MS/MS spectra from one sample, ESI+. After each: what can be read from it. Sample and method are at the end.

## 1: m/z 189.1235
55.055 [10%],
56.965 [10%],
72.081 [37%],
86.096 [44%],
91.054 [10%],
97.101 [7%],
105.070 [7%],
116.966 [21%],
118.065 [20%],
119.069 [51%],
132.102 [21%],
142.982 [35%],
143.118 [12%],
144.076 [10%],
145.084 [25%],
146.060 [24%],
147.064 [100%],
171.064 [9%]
Composition C8H17N2O3+; not identified further. Some main peaks are unassigned, so the spectrum may be mixed. tR 81 s.

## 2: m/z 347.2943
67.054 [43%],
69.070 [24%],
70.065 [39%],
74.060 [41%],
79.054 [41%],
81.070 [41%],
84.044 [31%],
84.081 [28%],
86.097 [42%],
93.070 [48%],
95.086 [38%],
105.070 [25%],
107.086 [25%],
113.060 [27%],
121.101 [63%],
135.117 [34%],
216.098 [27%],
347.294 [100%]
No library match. No confident formula. Low-mass fragments fit 135.117 C10H15+, 121.101 C9H13+, 113.060 C6H9O2+, 107.086 C8H11+, 105.070 C8H9+, 95.086 C7H11+, 93.070 C7H9+, 86.097 C5H12N+, 84.081 C5H10N+, 84.044 C4H6NO+, 81.070 C6H9+, 79.054 C6H7+, 74.060 C3H8NO+, 70.065 C4H8N+, 69.070 C5H9+, 67.054 C5H7+. Commonly read as 86.097 (leucine or isoleucine immonium), 84.081 (lysine or pipecolate immonium), 84.044 (glutamate or glutamine fragment), though other structures fit. tR 109 s.

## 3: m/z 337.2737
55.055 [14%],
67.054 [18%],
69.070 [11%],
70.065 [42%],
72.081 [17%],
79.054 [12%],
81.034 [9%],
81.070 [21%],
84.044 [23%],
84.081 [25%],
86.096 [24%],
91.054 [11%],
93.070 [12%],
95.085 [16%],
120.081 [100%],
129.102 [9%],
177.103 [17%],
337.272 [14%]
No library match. No confident formula. Low-mass fragments fit 129.102 C6H13N2O+, 120.081 C8H10N+, 95.085 C7H11+, 93.070 C7H9+, 91.054 C7H7+, 86.096 C5H12N+, 84.081 C5H10N+, 84.044 C4H6NO+, 81.070 C6H9+, 81.034 C5H5O+, 79.054 C6H7+, 72.081 C4H10N+, 70.065 C4H8N+, 69.070 C5H9+, 67.054 C5H7+, 55.055 C4H7+. Commonly read as 120.081 (phenylalanine immonium), 86.096 (leucine or isoleucine immonium), 84.081 (lysine or pipecolate immonium), though other structures fit. tR 85 s.

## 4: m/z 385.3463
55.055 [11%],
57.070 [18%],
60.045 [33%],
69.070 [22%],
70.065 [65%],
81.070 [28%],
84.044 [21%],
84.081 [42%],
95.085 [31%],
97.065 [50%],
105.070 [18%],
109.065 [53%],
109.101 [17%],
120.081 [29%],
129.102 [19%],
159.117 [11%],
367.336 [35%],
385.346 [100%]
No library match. No confident formula. Mass differences fit H2O to 367.336. Low-mass fragments fit 159.117 C12H15+, 129.102 C6H13N2O+, 120.081 C8H10N+, 109.101 C8H13+, 109.065 C7H9O+, 105.070 C8H9+, 97.065 C6H9O+, 95.085 C7H11+, 84.081 C5H10N+, 84.044 C4H6NO+, 81.070 C6H9+, 70.065 C4H8N+, 69.070 C5H9+, 60.045 C2H6NO+, 57.070 C4H9+, 55.055 C4H7+. Commonly read as 120.081 (phenylalanine immonium), 84.081 (lysine or pipecolate immonium), 84.044 (glutamate or glutamine fragment), though other structures fit. tR 128 s.

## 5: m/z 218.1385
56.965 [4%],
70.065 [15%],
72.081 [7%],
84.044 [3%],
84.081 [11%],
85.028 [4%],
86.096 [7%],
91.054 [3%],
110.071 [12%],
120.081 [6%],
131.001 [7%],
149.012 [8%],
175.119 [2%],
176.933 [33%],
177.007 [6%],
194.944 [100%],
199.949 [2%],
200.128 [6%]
Composition C10H20NO4+; not identified further. A better scan would help confirm this. Some main peaks are unassigned, so the spectrum may be mixed. tR 133 s.

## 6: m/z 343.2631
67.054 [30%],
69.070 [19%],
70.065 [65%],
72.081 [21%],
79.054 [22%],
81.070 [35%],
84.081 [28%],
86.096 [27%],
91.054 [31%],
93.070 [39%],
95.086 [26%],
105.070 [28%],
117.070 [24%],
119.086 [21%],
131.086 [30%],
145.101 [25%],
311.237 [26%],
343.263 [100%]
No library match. No confident formula. Mass differences fit CH4O to 311.237. Low-mass fragments fit 145.101 C11H13+, 131.086 C10H11+, 119.086 C9H11+, 117.070 C9H9+, 105.070 C8H9+, 95.086 C7H11+, 93.070 C7H9+, 91.054 C7H7+, 86.096 C5H12N+, 84.081 C5H10N+, 81.070 C6H9+, 79.054 C6H7+, 72.081 C4H10N+, 70.065 C4H8N+, 69.070 C5H9+, 67.054 C5H7+. Commonly read as 91.054 (benzyl or tropylium), 86.096 (leucine or isoleucine immonium), 84.081 (lysine or pipecolate immonium), though other structures fit. tR 124 s.

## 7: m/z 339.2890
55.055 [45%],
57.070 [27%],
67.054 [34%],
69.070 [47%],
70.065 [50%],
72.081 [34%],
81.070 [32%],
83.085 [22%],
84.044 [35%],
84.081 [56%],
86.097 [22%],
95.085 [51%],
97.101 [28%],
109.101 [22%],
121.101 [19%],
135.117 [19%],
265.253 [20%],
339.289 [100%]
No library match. No confident formula. Low-mass fragments fit 135.117 C10H15+, 121.101 C9H13+, 109.101 C8H13+, 97.101 C7H13+, 95.085 C7H11+, 86.097 C5H12N+, 84.081 C5H10N+, 84.044 C4H6NO+, 83.085 C6H11+, 81.070 C6H9+, 72.081 C4H10N+, 70.065 C4H8N+, 69.070 C5H9+, 67.054 C5H7+, 57.070 C4H9+, 55.055 C4H7+. Commonly read as 86.097 (leucine or isoleucine immonium), 84.081 (lysine or pipecolate immonium), 84.044 (glutamate or glutamine fragment), though other structures fit. tR 97 s.

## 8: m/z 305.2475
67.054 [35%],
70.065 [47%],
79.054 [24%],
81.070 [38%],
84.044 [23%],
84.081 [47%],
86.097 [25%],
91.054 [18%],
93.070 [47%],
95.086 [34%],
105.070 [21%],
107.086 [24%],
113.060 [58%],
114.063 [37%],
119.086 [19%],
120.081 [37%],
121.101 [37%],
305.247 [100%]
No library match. No confident formula. Low-mass fragments fit 121.101 C9H13+, 119.086 C9H11+, 113.060 C6H9O2+, 107.086 C8H11+, 105.070 C8H9+, 95.086 C7H11+, 93.070 C7H9+, 91.054 C7H7+, 86.097 C5H12N+, 84.081 C5H10N+, 84.044 C4H6NO+, 81.070 C6H9+, 79.054 C6H7+, 70.065 C4H8N+, 67.054 C5H7+. Commonly read as 91.054 (benzyl or tropylium), 86.097 (leucine or isoleucine immonium), 84.081 (lysine or pipecolate immonium), though other structures fit. tR 99 s.

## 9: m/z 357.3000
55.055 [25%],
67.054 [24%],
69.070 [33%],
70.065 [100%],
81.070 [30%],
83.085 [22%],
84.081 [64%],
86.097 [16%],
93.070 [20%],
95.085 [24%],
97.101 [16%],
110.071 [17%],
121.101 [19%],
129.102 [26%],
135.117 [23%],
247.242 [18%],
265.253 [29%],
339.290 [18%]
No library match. No confident formula. Mass differences fit H2O to 339.290. Low-mass fragments fit 135.117 C10H15+, 129.102 C6H13N2O+, 121.101 C9H13+, 110.071 C5H8N3+, 97.101 C7H13+, 95.085 C7H11+, 93.070 C7H9+, 86.097 C5H12N+, 84.081 C5H10N+, 83.085 C6H11+, 81.070 C6H9+, 70.065 C4H8N+, 69.070 C5H9+, 67.054 C5H7+, 55.055 C4H7+. Commonly read as 110.071 (histidine immonium), 86.097 (leucine or isoleucine immonium), 84.081 (lysine or pipecolate immonium), though other structures fit. tR 53 s.

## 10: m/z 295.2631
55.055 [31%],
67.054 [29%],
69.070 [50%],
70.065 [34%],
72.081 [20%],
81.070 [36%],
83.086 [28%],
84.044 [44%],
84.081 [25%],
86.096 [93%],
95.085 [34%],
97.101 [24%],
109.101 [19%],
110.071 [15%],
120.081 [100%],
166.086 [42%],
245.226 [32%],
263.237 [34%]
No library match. No confident formula. Mass differences fit CH4O to 263.237. Low-mass fragments fit 109.101 C8H13+, 97.101 C7H13+, 95.085 C7H11+, 86.096 C5H12N+, 84.081 C5H10N+, 84.044 C4H6NO+, 83.086 C6H11+, 81.070 C6H9+, 72.081 C4H10N+, 70.065 C4H8N+, 69.070 C5H9+, 67.054 C5H7+, 55.055 C4H7+. Commonly read as 86.096 (leucine or isoleucine immonium), 84.081 (lysine or pipecolate immonium), 84.044 (glutamate or glutamine fragment), though other structures fit. tR 136 s.

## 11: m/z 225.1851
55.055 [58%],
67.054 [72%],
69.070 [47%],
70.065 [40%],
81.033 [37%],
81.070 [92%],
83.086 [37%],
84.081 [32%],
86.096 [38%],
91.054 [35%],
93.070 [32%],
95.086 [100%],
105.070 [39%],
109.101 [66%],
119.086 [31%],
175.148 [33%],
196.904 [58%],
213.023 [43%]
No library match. No confident formula. Low-mass fragments fit 109.101 C8H13+, 95.086 C7H11+, 93.070 C7H9+, 83.086 C6H11+, 81.070 C6H9+, 81.033 C5H5O+, 69.070 C5H9+, 67.054 C5H7+, 55.055 C4H7+. tR 96 s.

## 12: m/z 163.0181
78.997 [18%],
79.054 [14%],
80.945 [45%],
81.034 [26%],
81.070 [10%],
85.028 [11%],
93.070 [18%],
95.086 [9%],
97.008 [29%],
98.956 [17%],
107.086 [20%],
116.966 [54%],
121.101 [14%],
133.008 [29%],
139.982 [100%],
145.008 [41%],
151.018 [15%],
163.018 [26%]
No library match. No confident formula. Mass differences fit H2O to 145.008, CH2O to 133.008. Low-mass fragments fit 85.028 C4H5O2+. tR 84 s.

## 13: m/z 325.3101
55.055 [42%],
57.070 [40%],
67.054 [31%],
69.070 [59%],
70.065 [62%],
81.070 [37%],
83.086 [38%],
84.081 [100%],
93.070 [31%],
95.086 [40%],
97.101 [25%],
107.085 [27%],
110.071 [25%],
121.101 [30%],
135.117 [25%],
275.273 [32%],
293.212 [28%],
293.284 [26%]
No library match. No confident formula. Mass differences fit CH4O to 293.284. Low-mass fragments fit 121.101 C9H13+, 110.071 C5H8N3+, 107.085 C8H11+, 97.101 C7H13+, 95.086 C7H11+, 93.070 C7H9+, 84.081 C5H10N+, 83.086 C6H11+, 81.070 C6H9+, 70.065 C4H8N+, 69.070 C5H9+, 67.054 C5H7+, 57.070 C4H9+, 55.055 C4H7+. Commonly read as 110.071 (histidine immonium), 84.081 (lysine or pipecolate immonium), 70.065 (proline immonium), though other structures fit. tR 68 s.

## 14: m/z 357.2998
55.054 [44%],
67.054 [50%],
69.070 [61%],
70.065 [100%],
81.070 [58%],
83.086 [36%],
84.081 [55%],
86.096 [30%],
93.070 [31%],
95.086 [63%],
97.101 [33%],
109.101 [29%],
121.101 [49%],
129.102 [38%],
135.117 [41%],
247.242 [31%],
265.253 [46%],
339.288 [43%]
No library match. No confident formula. Mass differences fit H2O to 339.288. Low-mass fragments fit 135.117 C10H15+, 129.102 C6H13N2O+, 121.101 C9H13+, 109.101 C8H13+, 97.101 C7H13+, 95.086 C7H11+, 93.070 C7H9+, 86.096 C5H12N+, 84.081 C5H10N+, 83.086 C6H11+, 81.070 C6H9+, 70.065 C4H8N+, 69.070 C5H9+, 67.054 C5H7+, 55.054 C4H7+. Commonly read as 86.096 (leucine or isoleucine immonium), 84.081 (lysine or pipecolate immonium), 70.065 (proline immonium), though other structures fit. tR 107 s.

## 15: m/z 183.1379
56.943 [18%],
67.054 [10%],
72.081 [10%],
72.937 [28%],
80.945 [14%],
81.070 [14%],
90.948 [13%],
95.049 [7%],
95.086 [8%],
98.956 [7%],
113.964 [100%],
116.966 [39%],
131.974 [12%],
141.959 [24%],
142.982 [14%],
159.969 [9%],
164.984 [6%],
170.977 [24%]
Tentative composition C11H19O2+. This ion alone may not settle the call. Some main peaks are unassigned, so the spectrum may be mixed. tR 94 s.

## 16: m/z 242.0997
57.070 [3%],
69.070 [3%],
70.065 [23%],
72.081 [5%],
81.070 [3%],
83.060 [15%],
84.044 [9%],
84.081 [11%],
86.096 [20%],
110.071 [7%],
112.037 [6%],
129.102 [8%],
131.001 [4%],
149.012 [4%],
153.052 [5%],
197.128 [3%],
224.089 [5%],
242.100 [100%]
[M+Na]+ of C9H17NO5; best candidate, uncertain: pantothenic acid, CC(C)(CO)C(O)C(=O)NCCC(=O)O. Estimated probability 0.64. tR 63 s.
Candidates for C9H17NO5 [M+Na]+, with the chance of each: pantothenic acid, CC(C)(CO)C(O)C(=O)NCCC(=O)O 0.64; other 0.36
Annotated peaks: 57.070 C4H9+ (C5H8NNaO5 lost); 69.070 C5H9+ (C4H8NNaO5 lost); 70.065 C4H8N+ (C5H9NaO5 lost); 72.081 C4H10N+ (C5H7NaO5 lost); 81.070 C6H9+ (C3H8NNaO5 lost); 84.044 C4H6NO+ (C5H11NaO4 lost); 84.081 C5H10N+ (C4H7NaO5 lost); 86.096 C5H12N+ (C4H5NaO5 lost); 112.037 C3H7NNaO2+ (C6H10O3 lost); 153.052 C6H10NaO3+ (C3H7NO2 lost); 224.089 C9H15NNaO4+ (H2O lost); 242.100 precursor

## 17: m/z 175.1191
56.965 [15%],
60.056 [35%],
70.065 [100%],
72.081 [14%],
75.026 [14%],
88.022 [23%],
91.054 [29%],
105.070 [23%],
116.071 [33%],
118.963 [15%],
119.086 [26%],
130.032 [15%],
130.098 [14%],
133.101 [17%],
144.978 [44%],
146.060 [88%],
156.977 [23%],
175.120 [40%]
Ion C6H15N4O2+, likely [M+H]+ of C6H14N4O2; structure open. Some main peaks are unassigned, so the spectrum may be mixed. tR 108 s.

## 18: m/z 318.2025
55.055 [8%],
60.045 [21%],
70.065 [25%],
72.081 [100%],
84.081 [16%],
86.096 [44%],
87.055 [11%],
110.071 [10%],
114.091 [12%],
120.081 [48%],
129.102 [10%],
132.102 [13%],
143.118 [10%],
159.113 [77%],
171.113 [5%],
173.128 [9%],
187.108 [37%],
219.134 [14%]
Tentatively Ser-Val-Leu, CC(C)CC(NC(=O)C(NC(=O)C(N)CO)C(C)C)C(=O)O or a related isomer (C14H27N3O5, [M+H]+). Class: Carboxylic acids and derivatives. Estimated probability 0.51. tR 146 s.
Candidates for C14H27N3O5 [M+H]+, with the chance of each: Ser-Val-Ile, CCC(C)C(NC(=O)C(NC(=O)C(N)CO)C(C)C)C(=O)O 0.20; Ser-Val-Leu, CC(C)CC(NC(=O)C(NC(=O)C(N)CO)C(C)C)C(=O)O 0.15; Ser-Leu-Val, CC(C)CC(NC(=O)C(N)CO)C(=O)NC(C(=O)O)C(C)C 0.07; other 0.58
Annotated peaks: 55.055 C4H7+; 60.045 C2H6NO+; 70.065 C4H8N+; 72.081 C4H10N+; 84.081 C5H10N+; 86.096 C5H12N+; 87.055 C3H7N2O+; 110.071 C5H8N3+; 114.091 C6H12NO+; 120.081 C8H10N+ (C6H18N2O5 lost); 129.102 C6H13N2O+ (C8H15NO4 lost); 132.102 C6H14NO2+ (C8H14N2O3 lost); 143.118 C7H15N2O+ (C7H13NO4 lost); 159.113 C7H15N2O2+ (C7H13NO3 lost); 171.113 C8H15N2O2+ (C6H13NO3 lost); 173.128 C8H17N2O2+ (C6H11NO3 lost); 187.108 C8H15N2O3+ (C6H13NO2 lost); 219.134 C9H19N2O4+ (C5H9NO lost)

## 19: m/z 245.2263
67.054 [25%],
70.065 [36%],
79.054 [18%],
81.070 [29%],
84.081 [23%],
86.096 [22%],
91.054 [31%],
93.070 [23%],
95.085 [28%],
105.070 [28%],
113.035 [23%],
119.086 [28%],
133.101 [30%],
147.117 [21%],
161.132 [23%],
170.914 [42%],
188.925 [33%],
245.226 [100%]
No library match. No confident formula. Low-mass fragments fit 161.132 C12H17+, 147.117 C11H15+, 133.101 C10H13+, 119.086 C9H11+, 105.070 C8H9+, 95.085 C7H11+, 93.070 C7H9+, 91.054 C7H7+, 81.070 C6H9+, 79.054 C6H7+, 67.054 C5H7+. Commonly read as 91.054 (benzyl or tropylium), though other structures fit. tR 62 s.

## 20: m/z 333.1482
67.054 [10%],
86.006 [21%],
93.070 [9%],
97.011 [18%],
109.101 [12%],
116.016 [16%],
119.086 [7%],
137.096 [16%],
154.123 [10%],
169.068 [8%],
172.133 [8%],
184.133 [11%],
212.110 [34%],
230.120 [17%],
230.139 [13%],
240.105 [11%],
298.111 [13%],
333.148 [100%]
Tentative composition C14H25N2O5S+. Estimated probability 0.84. tR 151 s.
Annotated peaks: 67.054 C5H7+; 86.006 C3H4NS+; 93.070 C7H9+; 97.011 C5H5S+; 109.101 C8H13+; 116.016 C4H6NOS+; 119.086 C9H11+; 137.096 C9H13O+ (C5H12N2O4S lost); 154.123 C9H16NO+ (C5H9NO4S lost); 169.068 C9H13OS+ (C5H12N2O4 lost); 172.133 C9H18NO2+ (C5H7NO3S lost); 184.133 C10H18NO2+ (C4H7NO3S lost); 212.110 C11H18NOS+ (C3H7NO4 lost); 230.120 C11H20NO2S+ (C3H5NO3 lost); 230.139 C11H20NO4+ (C3H5NOS lost); 240.105 C12H18NO2S+ (C2H7NO3 lost); 298.111 C14H20NO4S+ (H2O + NH3 lost); 333.148 precursor

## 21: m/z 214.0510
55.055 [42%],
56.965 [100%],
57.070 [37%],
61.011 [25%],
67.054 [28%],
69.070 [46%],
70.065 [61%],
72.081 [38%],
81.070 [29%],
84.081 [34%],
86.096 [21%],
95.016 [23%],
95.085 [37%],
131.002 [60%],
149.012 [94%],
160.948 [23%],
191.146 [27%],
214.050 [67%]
Composition C7H13NNaO3S+; not identified further. Class: Carboxylic acids and derivatives. This ion alone may not settle the call. Estimated probability 0.91. tR 111 s.
Annotated peaks: 55.055 C4H7+ (C3H6NNaO3S lost); 57.070 C4H9+ (C3H4NNaO3S lost); 61.011 C2H5S+ (C5H8NNaO3 lost); 67.054 C5H7+ (C2H6NNaO3S lost); 69.070 C5H9+ (C2H4NNaO3S lost); 70.065 C4H8N+ (C3H5NaO3S lost); 72.081 C4H10N+ (C3H3NaO3S lost); 81.070 C6H9+ (CH4NNaO3S lost); 84.081 C5H10N+ (C2H3NaO3S lost); 86.096 C5H12N+ (C2HNaO3S lost); 95.016 C2H7O2S+ (C5H6NNaO lost); 95.085 C7H11+ (H2NNaO3S lost); 214.050 precursor

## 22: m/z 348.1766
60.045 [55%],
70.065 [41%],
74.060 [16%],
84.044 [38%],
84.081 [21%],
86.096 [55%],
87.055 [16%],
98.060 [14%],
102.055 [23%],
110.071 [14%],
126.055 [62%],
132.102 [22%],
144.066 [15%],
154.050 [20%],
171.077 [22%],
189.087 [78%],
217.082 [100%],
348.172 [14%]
Tentatively Ser-Glu-Ile, CCC(C)C(NC(=O)C(CCC(=O)O)NC(=O)C(N)CO)C(=O)O or a related isomer (C14H25N3O7, [M+H]+). Estimated probability 0.51. tR 93 s.
Candidates for C14H25N3O7 [M+H]+, with the chance of each: Ser-Glu-Ile, CCC(C)C(NC(=O)C(CCC(=O)O)NC(=O)C(N)CO)C(=O)O 0.12; Ser-Glu-Leu, CC(C)CC(NC(=O)C(CCC(=O)O)NC(=O)C(N)CO)C(=O)O 0.12; other 0.76
Annotated peaks: 60.045 C2H6NO+; 70.065 C4H8N+; 74.060 C3H8NO+; 84.044 C4H6NO+; 84.081 C5H10N+; 86.096 C5H12N+; 87.055 C3H7N2O+; 98.060 C5H8NO+; 102.055 C4H8NO2+; 110.071 C5H8N3+; 126.055 C6H8NO2+; 132.102 C6H14NO2+; 144.066 C6H10NO3+; 154.050 C7H8NO3+ (C7H18N2O4 lost); 171.077 C7H11N2O3+ (C7H15NO4 lost); 189.087 C7H13N2O4+ (C7H13NO3 lost); 217.082 C8H13N2O5+ (C6H13NO2 lost)

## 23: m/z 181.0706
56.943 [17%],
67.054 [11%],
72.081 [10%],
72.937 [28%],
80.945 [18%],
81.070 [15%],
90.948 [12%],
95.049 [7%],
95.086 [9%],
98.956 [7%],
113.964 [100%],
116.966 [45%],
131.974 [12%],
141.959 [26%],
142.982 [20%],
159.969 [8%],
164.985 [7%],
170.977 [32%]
Composition C6H13O6+; not identified further. A better scan would help confirm this. Some main peaks are unassigned, so the spectrum may be mixed. tR 110 s.

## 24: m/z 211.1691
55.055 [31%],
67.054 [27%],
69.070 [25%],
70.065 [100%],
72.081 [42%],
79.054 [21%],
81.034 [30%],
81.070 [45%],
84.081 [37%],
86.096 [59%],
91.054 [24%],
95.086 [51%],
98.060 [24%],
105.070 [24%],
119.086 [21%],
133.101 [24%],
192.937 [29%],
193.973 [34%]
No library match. No confident formula. Low-mass fragments fit 95.086 C7H11+, 81.070 C6H9+, 81.034 C5H5O+, 79.054 C6H7+, 69.070 C5H9+, 67.054 C5H7+, 55.055 C4H7+. tR 65 s.

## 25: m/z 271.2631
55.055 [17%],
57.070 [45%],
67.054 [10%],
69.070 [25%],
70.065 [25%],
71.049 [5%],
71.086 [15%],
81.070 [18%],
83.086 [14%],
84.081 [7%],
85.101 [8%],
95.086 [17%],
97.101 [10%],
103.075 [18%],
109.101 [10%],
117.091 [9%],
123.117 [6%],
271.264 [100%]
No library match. No confident formula. Low-mass fragments fit 117.091 C6H13O2+, 103.075 C5H11O2+, 97.101 C7H13+, 85.101 C6H13+, 83.086 C6H11+, 71.086 C5H11+, 71.049 C4H7O+, 70.065 C4H8N+, 69.070 C5H9+, 67.054 C5H7+, 57.070 C4H9+, 55.055 C4H7+. Commonly read as 70.065 (proline immonium), though other structures fit. tR 113 s.

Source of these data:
Species: Mus musculus
Instrument: Q Exactive
Preparation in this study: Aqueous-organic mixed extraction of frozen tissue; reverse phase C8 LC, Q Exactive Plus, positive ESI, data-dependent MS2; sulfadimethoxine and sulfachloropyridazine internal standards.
Run details: health: healthy; setting: 7.5 cm from anus; method: reverse phase C8, positive ESI, Q Exactive Plus, ddMS2; time: 89 days post infection; material: large intestine tissue; treatment: uninfected control
Dataset: Mice GIMap Large-Intestine Positive
MassIVE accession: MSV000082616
